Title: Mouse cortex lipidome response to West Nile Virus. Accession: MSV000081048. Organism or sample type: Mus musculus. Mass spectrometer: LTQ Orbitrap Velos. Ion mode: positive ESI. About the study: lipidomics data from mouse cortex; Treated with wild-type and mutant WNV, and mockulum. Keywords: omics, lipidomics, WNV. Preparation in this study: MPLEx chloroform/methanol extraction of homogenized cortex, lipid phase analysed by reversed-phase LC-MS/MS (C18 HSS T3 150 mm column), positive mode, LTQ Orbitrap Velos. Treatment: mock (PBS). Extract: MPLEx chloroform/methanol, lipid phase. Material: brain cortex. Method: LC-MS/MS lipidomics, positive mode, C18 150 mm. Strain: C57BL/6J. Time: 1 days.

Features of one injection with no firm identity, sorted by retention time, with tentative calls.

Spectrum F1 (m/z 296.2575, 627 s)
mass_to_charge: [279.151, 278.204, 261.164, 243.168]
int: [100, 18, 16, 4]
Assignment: Best ion formula, uncertain: C18H34NO2+. This ion alone may not settle the call. Much of the strong signal is not assigned to this ion.

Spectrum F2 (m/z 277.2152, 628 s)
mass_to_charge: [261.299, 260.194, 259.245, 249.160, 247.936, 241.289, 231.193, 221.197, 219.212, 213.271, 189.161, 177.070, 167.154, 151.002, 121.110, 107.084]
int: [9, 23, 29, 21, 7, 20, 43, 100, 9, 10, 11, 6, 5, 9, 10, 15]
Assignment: Best ion formula, uncertain: C18H29O2+. This ion alone may not settle the call. Much of the strong signal is not assigned to this ion.

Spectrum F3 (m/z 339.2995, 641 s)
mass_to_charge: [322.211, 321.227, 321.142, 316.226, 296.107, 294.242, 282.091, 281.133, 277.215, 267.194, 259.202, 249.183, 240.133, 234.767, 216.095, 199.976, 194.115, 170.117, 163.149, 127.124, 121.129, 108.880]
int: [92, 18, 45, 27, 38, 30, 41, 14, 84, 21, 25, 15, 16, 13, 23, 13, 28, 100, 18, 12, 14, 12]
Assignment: Best ion formula, uncertain: C20H39N2O2+. This scan alone may not settle the call.

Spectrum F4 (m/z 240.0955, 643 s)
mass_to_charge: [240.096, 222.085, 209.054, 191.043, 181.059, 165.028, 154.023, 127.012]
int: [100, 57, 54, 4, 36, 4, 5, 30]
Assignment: Mass differences fit H2O to 222.085, CH5N to 209.054. No confident formula. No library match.

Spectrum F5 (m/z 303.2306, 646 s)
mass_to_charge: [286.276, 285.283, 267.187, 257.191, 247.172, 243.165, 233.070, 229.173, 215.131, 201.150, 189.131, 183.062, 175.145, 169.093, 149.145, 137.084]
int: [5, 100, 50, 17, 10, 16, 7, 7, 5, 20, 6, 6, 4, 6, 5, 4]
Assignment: Best ion formula, uncertain: C20H31O2+. Much of the strong signal is not assigned to this ion.

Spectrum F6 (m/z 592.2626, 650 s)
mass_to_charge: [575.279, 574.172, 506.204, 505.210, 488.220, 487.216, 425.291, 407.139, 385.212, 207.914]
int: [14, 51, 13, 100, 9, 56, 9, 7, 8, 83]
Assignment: The ion is C28H44NNaO9P+. This scan alone may not settle the call.

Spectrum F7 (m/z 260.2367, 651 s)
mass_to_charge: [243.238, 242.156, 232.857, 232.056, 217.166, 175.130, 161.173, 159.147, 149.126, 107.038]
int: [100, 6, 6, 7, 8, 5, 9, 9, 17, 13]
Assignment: Best ion formula, uncertain: C18H30N+. This scan alone may not settle the call. Much of the strong signal is not assigned to this ion.

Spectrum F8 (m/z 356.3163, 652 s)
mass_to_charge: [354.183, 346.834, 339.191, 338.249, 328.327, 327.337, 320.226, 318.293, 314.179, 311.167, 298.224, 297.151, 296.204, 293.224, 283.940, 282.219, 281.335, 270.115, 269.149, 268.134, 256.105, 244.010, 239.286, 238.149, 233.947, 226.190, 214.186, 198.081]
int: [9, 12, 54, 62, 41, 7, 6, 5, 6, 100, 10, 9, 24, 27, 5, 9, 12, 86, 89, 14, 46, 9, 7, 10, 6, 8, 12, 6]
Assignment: Best ion formula, uncertain: C21H42NO3+. This scan alone may not settle the call. Much of the strong signal is not assigned to this ion.
